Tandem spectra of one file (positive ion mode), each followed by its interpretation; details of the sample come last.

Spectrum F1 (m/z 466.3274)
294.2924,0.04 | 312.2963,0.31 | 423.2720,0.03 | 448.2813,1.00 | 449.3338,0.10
The ion is C23H49NO6P+. This scan alone may not settle the call. Much of the strong signal is not assigned to this ion. Retention time: 26.2 min.

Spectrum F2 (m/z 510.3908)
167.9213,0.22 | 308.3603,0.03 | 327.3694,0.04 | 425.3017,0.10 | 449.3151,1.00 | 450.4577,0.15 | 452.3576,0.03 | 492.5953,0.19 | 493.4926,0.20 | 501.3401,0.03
The ion is C26H57NO6P+. This scan alone may not settle the call. Much of the strong signal is not assigned to this ion. Retention time: 26.2 min.

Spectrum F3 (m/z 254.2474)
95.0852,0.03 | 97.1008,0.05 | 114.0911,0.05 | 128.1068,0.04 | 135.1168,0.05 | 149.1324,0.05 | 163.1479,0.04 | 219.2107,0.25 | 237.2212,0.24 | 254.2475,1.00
A weak lead: FA 16:1 amide, C16H31NO, [M+H]+. Retention time: 26.2 min.
Annotated peaks: m/z 95.0852 C7H11+; m/z 97.1008 C7H13+; m/z 114.0911 C6H12NO+; m/z 128.1068 C7H14NO+; m/z 135.1168 C10H15+; m/z 219.2107 C16H27+; m/z 237.2212 C16H29O+; m/z 254.2475 precursor

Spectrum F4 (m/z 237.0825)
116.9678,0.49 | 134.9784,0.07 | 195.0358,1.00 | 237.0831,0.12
Probably not a sample metabolite as such: calcium adduct ion, CaC8H21O3S+. Retention time: 26.3 min.

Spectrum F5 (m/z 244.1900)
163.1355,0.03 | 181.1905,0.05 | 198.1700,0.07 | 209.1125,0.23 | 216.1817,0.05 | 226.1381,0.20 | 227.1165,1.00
Ion formula probably C13H26NO3+. This scan alone may not settle the call. Much of the strong signal is not assigned to this ion. Retention time: 26.4 min.

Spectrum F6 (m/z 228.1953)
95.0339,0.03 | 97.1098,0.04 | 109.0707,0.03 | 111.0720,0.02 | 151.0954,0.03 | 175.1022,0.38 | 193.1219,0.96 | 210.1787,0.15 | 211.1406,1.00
The ion is C13H26NO2+. This scan alone may not settle the call. Much of the strong signal is not assigned to this ion. Retention time: 26.4 min.

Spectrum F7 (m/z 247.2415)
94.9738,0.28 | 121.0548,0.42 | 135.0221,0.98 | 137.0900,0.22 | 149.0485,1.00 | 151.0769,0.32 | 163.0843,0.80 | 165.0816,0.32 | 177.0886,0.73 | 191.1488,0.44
The ion is C18H31+. This scan alone may not settle the call. Much of the strong signal is not assigned to this ion. Retention time: 26.5 min.

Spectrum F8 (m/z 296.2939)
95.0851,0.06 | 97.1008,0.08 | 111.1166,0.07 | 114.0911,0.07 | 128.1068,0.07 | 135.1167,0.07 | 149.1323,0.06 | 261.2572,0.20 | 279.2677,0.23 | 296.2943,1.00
Likely formula C19H37NO ([M+H]+, ion C19H38NO+). Likely class: Fatty Acyls. Retention time: 26.5 min.
Annotated peaks: m/z 95.0851 C7H11+; m/z 97.1008 C7H13+; m/z 111.1166 C8H15+; m/z 114.0911 C6H12NO+; m/z 128.1068 C7H14NO+; m/z 135.1167 C10H15+; m/z 149.1323 C11H17+; m/z 261.2572 C19H33+; m/z 279.2677 C19H35O+; m/z 296.2943 precursor

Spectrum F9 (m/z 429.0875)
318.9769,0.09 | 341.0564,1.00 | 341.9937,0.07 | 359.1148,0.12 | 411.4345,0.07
Reads as siloxane background ion. This scan alone may not settle the call. Retention time: 26.7 min.

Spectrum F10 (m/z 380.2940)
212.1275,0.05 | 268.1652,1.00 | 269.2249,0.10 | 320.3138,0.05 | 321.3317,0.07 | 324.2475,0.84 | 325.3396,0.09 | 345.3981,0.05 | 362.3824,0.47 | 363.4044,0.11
The ion is C26H38NO+. This scan alone may not settle the call. Retention time: 26.8 min.

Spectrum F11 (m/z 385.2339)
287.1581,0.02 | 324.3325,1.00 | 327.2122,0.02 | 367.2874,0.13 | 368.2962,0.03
Ion formula probably C22H34NaO4+. This scan alone may not settle the call. Retention time: 26.9 min.

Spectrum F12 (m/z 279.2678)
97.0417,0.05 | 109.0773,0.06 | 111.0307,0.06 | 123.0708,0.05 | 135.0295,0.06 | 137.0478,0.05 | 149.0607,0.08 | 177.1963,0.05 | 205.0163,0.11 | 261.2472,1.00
The ion is C19H35O+. This scan alone may not settle the call. Much of the strong signal is not assigned to this ion. Retention time: 27.1 min.

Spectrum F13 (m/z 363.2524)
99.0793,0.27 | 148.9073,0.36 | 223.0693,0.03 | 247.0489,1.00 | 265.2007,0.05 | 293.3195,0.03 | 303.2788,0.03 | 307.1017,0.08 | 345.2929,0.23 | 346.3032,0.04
The ion is C22H35O4+. This scan alone may not settle the call. Much of the strong signal is not assigned to this ion. Retention time: 27.1 min.

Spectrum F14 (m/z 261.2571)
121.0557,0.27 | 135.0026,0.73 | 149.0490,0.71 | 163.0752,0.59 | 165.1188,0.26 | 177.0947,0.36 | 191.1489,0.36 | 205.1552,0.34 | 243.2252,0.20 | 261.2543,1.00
No confident match or formula. Retention time: 27.3 min.

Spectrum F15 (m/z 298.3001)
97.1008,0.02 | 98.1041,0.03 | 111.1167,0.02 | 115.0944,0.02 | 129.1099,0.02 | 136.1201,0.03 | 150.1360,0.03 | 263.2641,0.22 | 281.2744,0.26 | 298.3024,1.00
Precursor loses NH3 to 281.2744, H2O + NH3 to 263.2641. By mass alone: 97.1008 C7H13+. Retention time: 27.3 min.

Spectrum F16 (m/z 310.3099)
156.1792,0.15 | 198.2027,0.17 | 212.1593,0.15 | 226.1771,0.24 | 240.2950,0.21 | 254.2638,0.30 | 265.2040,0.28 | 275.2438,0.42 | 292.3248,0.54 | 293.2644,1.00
Ion formula probably C20H40NO+. This scan alone may not settle the call. Retention time: 27.3 min.

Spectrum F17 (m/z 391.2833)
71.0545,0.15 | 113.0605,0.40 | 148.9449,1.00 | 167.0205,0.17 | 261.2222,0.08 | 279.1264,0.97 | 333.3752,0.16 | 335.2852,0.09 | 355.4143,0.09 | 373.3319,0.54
Ion formula probably C24H39O4+. Much of the strong signal is not assigned to this ion. Retention time: 27.3 min.

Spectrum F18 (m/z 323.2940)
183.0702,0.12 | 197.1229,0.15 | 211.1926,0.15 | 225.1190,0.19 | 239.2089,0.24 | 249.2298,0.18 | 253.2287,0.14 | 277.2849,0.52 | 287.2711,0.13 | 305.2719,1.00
The ion is C21H39O2+. This scan alone may not settle the call. Much of the strong signal is not assigned to this ion. Retention time: 27.4 min.

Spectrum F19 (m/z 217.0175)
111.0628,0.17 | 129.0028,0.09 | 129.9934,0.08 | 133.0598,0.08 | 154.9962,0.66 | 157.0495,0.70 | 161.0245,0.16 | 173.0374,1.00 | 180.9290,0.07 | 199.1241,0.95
By mass alone: 157.0495 C7H9O4+. Retention time: 27.5 min.

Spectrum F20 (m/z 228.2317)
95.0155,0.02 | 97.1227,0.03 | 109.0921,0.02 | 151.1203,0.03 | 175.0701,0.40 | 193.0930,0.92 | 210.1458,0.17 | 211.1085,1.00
Ion formula probably C14H30NO+. This scan alone may not settle the call. Much of the strong signal is not assigned to this ion. Retention time: 27.6 min.

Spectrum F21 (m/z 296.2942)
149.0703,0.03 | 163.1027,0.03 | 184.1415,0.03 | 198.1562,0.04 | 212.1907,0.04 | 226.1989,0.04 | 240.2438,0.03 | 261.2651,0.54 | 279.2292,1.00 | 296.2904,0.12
The ion is C19H38NO+. This scan alone may not settle the call. Much of the strong signal is not assigned to this ion. Retention time: 27.7 min.

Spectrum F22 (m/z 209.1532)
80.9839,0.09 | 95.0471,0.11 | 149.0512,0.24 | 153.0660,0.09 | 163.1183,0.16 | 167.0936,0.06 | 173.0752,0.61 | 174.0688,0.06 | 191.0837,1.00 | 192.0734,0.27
The ion is C13H21O2+. This scan alone may not settle the call. Much of the strong signal is not assigned to this ion. Retention time: 27.8 min.

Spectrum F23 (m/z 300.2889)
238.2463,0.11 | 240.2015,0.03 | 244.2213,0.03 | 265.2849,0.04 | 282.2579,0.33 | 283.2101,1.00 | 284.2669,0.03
The ion is C18H38NO2+. Much of the strong signal is not assigned to this ion. Retention time: 27.8 min.

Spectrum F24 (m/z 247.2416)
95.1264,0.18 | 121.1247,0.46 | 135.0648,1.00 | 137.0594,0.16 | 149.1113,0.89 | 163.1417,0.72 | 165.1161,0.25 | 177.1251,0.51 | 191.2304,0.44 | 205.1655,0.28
The ion is C18H31+. This scan alone may not settle the call. Much of the strong signal is not assigned to this ion. Retention time: 27.8 min.

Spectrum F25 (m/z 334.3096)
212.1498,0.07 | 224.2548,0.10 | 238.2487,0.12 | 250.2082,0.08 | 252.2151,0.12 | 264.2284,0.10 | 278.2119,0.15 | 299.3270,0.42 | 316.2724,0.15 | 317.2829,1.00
Ion formula probably C22H40NO+. Retention time: 27.9 min.

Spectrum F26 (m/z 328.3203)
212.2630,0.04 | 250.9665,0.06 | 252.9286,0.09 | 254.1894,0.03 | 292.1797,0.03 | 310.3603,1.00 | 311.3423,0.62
Ion formula probably C20H42NO2+. Much of the strong signal is not assigned to this ion. Retention time: 27.9 min.

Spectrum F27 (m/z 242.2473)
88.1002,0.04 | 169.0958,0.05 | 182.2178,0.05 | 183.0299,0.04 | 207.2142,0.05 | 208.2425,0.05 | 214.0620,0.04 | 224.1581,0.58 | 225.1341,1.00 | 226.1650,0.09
Ion formula probably C15H32NO+. This scan alone may not settle the call. Retention time: 28.0 min.

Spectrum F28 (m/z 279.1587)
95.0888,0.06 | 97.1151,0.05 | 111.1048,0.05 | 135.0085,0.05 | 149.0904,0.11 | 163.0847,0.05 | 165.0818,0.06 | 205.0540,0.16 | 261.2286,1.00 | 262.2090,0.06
The ion is C16H23O4+. This scan alone may not settle the call. Much of the strong signal is not assigned to this ion. Retention time: 28.1 min.

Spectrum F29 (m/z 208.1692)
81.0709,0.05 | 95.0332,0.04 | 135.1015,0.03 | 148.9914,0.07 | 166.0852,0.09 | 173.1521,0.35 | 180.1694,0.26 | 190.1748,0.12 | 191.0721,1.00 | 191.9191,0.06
The ion is C13H22NO+. This scan alone may not settle the call. Much of the strong signal is not assigned to this ion. Retention time: 28.2 min.

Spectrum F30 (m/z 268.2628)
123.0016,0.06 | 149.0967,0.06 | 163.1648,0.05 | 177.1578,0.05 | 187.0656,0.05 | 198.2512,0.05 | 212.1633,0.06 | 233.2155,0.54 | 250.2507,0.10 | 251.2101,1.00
Ion formula probably C17H34NO+. Much of the strong signal is not assigned to this ion. Retention time: 28.2 min.

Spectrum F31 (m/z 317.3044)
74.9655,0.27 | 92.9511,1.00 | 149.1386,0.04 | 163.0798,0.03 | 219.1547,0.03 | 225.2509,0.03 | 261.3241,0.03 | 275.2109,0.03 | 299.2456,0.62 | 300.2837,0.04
The ion is C19H41O3+. This scan alone may not settle the call. Much of the strong signal is not assigned to this ion. Retention time: 28.3 min.

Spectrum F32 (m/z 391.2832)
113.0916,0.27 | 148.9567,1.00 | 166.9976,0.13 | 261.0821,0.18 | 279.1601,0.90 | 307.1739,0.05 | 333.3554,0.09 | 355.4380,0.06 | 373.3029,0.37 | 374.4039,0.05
Ion formula probably C24H39O4+. Much of the strong signal is not assigned to this ion. Retention time: 28.4 min.

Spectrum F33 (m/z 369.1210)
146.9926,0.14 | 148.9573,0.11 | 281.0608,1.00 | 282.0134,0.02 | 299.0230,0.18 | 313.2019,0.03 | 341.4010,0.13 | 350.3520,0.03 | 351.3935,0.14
Reads as siloxane background ion. This scan alone may not settle the call. Retention time: 28.5 min.

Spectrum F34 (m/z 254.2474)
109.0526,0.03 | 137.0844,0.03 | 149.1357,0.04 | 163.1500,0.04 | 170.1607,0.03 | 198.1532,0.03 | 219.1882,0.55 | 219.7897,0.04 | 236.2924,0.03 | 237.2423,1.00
The ion is C16H32NO+. This scan alone may not settle the call. Much of the strong signal is not assigned to this ion. Retention time: 28.5 min.

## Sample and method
Organism: Homo sapiens
Acquired on: LTQ Orbitrap Velos
Study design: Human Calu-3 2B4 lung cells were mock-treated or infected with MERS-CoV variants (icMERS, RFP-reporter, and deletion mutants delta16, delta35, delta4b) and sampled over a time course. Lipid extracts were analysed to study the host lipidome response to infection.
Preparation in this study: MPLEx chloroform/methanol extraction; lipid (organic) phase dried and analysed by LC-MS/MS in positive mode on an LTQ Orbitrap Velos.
Material: Calu-3 2B4 cells
Time: 24 hours
Treatment: MERS-CoV delta4b mutant infection
Method: lipidomics, positive mode
Study: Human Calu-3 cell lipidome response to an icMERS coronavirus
